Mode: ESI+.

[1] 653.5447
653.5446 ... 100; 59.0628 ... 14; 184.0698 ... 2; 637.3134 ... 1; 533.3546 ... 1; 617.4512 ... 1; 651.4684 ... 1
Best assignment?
The ion is C38H73N2O6+. Another ion of the same compound would help confirm this. It comes off at 154 s.

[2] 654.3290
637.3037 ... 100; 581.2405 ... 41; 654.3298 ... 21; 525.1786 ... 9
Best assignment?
Tentatively CC(C)(C)c1ccc(OP2(=O)OCC3(CO2)COP(=O)(Oc2ccc(C(C)(C)C)cc2C(C)(C)C)OC3)c(C(C)(C)C)c1 (C33H50O8P2, [M+NH4]+). It comes off at 154 s.
Assigned peaks: m/z 654.3298 C33H54NO8P2+ precursor | m/z 637.3037 C33H51O8P2+ | m/z 581.2405 C29H43O8P2+ | m/z 525.1786 C25H35O8P2+
Chance of each structure for C33H50O8P2 [M+NH4]+: CC(C)(C)c1ccc(OP2(=O)OCC3(CO2)COP(=O)(Oc2ccc(C(C)(C)C)cc2C(C)(C)C)OC3)c(C(C)(C)C)c1: 63% | other: 37%

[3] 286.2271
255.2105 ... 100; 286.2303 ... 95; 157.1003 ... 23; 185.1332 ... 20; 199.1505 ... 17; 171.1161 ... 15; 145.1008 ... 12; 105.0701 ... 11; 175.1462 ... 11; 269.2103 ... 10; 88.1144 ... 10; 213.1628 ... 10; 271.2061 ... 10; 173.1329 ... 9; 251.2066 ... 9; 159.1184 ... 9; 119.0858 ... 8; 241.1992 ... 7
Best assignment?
By mass alone: 173.1329 C13H17+, 171.1161 C13H15+, 145.1008 C11H13+, 119.0858 C9H11+, 105.0701 C8H9+. Formula: undetermined. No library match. It comes off at 155 s.

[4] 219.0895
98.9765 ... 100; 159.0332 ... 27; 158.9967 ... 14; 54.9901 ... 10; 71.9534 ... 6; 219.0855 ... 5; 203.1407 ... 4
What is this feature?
Reads as metal adduct ion. It comes off at 157 s.

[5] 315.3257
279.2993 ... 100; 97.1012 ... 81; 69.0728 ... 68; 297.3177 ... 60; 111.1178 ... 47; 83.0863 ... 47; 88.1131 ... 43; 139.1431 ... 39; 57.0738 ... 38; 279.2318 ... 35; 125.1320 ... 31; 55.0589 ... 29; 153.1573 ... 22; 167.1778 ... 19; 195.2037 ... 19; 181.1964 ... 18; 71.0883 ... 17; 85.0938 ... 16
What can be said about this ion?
By mass alone: 111.1178 C8H15+, 97.1012 C7H13+, 88.1131 C5H14N+, 83.0863 C6H11+. Formula: undetermined. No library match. It comes off at 158 s.

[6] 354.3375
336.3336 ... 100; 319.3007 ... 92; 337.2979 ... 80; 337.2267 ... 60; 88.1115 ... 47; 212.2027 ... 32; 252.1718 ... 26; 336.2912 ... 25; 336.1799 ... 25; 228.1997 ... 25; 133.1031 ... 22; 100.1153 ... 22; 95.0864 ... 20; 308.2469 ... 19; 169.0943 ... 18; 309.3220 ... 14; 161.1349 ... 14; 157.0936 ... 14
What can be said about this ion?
Tentative composition C22H44NO2+. This scan alone may not settle the call. It comes off at 158 s.

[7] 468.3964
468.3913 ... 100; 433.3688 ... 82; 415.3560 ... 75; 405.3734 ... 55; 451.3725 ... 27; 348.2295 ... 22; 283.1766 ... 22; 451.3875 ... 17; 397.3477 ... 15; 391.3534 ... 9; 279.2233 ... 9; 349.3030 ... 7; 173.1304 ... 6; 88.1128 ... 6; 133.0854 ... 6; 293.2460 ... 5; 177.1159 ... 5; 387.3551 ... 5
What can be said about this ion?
Losses from the precursor: NH3 to 451.3725. By mass alone: 88.1128 C5H14N+. Formula: undetermined. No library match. It comes off at 158 s.

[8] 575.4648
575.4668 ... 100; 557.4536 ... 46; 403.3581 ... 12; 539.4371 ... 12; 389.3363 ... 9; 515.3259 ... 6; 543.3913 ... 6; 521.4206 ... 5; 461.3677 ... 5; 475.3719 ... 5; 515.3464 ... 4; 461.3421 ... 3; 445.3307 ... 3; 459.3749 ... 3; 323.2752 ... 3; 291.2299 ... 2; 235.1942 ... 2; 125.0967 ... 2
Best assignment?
Tentative composition C36H63O5+. This scan alone may not settle the call. It comes off at 159 s.
Assigned peaks: m/z 575.4668 C36H63O5+ precursor | m/z 557.4536 C36H61O4+ | m/z 521.4206 C32H57O5+ | m/z 445.3307 C28H45O4+ | m/z 403.3581 C27H47O2+ | m/z 125.0967 C8H13O+

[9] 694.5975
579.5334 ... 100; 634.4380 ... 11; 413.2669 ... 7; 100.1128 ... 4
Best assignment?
Tentative formulas, best first: C42H80NO6+ (38% of fragment height). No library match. It comes off at 159 s.

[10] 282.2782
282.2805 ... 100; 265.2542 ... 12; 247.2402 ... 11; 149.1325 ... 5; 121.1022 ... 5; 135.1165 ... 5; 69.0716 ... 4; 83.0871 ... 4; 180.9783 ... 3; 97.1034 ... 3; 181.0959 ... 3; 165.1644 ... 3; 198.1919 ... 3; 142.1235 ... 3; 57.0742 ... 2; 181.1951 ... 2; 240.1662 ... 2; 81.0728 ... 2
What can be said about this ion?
Likely the lipid FA 18:1 amide (C18H35NO, [M+H]+). It comes off at 160 s.

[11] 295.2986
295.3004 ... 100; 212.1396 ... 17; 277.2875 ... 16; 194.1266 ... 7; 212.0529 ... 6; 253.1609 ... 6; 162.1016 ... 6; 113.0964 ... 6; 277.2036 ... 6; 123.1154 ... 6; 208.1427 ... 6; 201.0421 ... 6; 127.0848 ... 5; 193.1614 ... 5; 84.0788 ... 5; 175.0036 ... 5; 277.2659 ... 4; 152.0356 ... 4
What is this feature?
By mass alone: 113.0964 C7H13O+. Formula: undetermined. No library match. It comes off at 160 s.

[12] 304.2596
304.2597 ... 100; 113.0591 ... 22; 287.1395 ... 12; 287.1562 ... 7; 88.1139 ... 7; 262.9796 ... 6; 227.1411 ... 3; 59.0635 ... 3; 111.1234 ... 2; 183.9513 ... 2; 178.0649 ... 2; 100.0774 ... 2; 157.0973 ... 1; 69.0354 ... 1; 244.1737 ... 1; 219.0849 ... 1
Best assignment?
The ion is C18H35NNaO+. Another ion of the same compound would help confirm this. It comes off at 160 s.

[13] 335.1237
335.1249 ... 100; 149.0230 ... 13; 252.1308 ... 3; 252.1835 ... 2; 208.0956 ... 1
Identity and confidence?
Tentatively Benzyl butyl phthalate, CCCCOC(=O)c1ccccc1C(=O)OCc1ccccc1 or a related isomer (C19H20O4, [M+Na]+). Another ion of the same compound would help confirm this. It comes off at 160 s.
Assigned peaks: m/z 335.1249 C19H20NaO4+ precursor | m/z 149.0230 C8H5O3+

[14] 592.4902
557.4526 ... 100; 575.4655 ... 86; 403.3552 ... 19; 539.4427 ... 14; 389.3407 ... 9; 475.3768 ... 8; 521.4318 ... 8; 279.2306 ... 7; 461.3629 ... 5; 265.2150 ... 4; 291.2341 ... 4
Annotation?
Ion C36H66NO5+, likely [M+NH4]+ of C36H62O5; structure open. It comes off at 161 s.

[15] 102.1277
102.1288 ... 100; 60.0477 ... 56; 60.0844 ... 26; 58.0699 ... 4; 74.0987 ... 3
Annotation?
Tentative composition C6H16N+. It comes off at 162 s.

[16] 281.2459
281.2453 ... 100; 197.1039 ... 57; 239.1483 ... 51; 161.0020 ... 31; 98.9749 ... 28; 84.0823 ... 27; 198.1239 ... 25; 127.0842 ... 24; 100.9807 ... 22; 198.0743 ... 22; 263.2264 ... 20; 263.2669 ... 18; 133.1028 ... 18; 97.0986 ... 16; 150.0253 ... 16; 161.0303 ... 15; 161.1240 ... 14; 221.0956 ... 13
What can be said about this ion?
Formula: undetermined. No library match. It comes off at 165 s.

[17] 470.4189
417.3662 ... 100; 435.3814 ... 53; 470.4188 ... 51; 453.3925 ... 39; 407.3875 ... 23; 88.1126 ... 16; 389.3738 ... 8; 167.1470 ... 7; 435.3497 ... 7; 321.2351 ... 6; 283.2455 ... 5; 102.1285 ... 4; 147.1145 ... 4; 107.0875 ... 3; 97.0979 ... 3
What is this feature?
The ion is C28H56NO4+. This scan alone may not settle the call. It comes off at 166 s.
Assigned peaks: m/z 470.4188 C28H56NO4+ precursor | m/z 453.3925 C28H53O4+ | m/z 435.3814 C28H51O3+ | m/z 407.3875 C27H51O2+

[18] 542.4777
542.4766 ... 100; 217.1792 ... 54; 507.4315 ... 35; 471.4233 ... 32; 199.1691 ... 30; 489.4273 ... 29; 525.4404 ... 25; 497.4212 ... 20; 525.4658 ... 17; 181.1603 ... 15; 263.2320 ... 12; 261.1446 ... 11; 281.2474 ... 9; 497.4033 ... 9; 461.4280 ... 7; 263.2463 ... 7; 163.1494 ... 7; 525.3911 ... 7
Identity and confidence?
Tentative composition C32H64NO5+. This scan alone may not settle the call. It comes off at 166 s.

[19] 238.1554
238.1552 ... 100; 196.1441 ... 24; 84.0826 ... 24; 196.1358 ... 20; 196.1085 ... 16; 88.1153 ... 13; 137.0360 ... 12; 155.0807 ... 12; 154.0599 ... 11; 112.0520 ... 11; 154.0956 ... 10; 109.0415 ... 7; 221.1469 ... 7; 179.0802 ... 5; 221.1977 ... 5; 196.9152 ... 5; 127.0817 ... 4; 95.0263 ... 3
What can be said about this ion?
Tentative composition C12H20N3O2+. This scan alone may not settle the call. It comes off at 168 s.

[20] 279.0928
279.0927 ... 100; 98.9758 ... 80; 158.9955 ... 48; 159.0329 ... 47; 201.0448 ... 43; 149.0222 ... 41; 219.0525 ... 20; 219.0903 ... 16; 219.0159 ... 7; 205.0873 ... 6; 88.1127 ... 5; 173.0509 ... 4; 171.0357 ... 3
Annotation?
The ion is C18H16OP+. Some main peaks are unassigned, so the spectrum may be mixed. It comes off at 168 s.

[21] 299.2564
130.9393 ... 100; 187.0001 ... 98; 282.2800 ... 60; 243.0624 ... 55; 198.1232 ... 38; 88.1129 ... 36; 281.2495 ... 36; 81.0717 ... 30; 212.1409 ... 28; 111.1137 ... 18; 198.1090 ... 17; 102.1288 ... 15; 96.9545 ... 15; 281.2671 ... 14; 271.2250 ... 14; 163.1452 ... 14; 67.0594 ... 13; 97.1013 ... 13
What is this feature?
Tentative composition C18H35O3+. This scan alone may not settle the call. Some main peaks are unassigned, so the spectrum may be mixed. It comes off at 168 s.

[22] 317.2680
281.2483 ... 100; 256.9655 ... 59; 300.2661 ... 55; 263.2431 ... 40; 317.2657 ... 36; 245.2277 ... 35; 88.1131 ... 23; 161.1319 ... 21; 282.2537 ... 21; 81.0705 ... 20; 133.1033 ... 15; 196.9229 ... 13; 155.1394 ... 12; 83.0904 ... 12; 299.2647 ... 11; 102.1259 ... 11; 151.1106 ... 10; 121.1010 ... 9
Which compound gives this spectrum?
Tentatively 9,10-Dihydroxystearic acid, CCCCCCCCC(O)C(O)CCCCCCCC(=O)O or a related isomer (C18H36O4, [M+H]+). Class: Fatty Acyls. It comes off at 168 s.
Assigned peaks: m/z 317.2657 C18H37O4+ precursor | m/z 281.2483 C18H33O2+ | m/z 245.2277 C18H29+ | m/z 161.1319 C12H17+ | m/z 121.1010 C9H13+ | m/z 81.0705 C6H9+
Chance of each structure for C18H36O4 [M+H]+: 9,10-Dihydroxystearic acid, CCCCCCCCC(O)C(O)CCCCCCCC(=O)O: 31% | 10,11-dihydroxy stearic acid, CCCCCCCC(O)C(O)CCCCCCCCC(=O)O: 4% | other: 65%

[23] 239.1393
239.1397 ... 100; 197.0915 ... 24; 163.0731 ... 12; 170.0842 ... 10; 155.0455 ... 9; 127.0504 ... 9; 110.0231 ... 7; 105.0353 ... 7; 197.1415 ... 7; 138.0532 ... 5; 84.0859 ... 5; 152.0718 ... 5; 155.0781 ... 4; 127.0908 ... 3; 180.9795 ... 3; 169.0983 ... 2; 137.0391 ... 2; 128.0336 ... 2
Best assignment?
By mass alone: 128.0336 C5H6NO3+, 127.0504 C5H7N2O2+, 110.0231 C5H4NO2+. Formula: undetermined. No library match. It comes off at 170 s.

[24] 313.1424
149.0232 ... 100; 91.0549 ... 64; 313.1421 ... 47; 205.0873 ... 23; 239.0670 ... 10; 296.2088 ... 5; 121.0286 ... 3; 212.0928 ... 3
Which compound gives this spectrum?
[M+H]+ of C19H20O4; probably Benzyl butyl phthalate, CCCCOC(=O)c1ccccc1C(=O)OCc1ccccc1 or a near isomer. Class: Benzene and substituted derivatives. It comes off at 171 s.
Assigned peaks: m/z 313.1421 C19H21O4+ precursor | m/z 205.0873 C12H13O3+ | m/z 149.0232 C8H5O3+ | m/z 91.0549 C7H7+
Chance of each structure for C19H20O4 [M+H]+: Benzyl butyl phthalate, CCCCOC(=O)c1ccccc1C(=O)OCc1ccccc1: 45% | other: 55%

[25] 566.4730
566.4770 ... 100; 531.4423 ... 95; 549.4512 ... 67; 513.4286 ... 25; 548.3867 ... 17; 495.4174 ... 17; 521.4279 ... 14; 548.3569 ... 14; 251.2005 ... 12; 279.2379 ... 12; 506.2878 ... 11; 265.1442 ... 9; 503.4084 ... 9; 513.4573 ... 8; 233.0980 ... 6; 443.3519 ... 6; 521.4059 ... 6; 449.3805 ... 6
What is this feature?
Tentative composition C34H64NO5+. It comes off at 172 s.
Assigned peaks: m/z 566.4770 C34H64NO5+ precursor | m/z 549.4512 C34H61O5+ | m/z 531.4423 C34H59O4+ | m/z 513.4286 C34H57O3+ | m/z 503.4084 C32H55O4+ | m/z 495.4174 C34H55O2+ | m/z 449.3805 C32H49O+ | m/z 265.1442 C15H21O4+ | m/z 251.2005 C16H27O2+

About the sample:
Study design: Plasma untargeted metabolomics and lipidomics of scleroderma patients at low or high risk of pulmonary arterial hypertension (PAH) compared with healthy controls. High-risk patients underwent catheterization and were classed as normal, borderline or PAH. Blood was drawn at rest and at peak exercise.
Run type: pooled QC
Method: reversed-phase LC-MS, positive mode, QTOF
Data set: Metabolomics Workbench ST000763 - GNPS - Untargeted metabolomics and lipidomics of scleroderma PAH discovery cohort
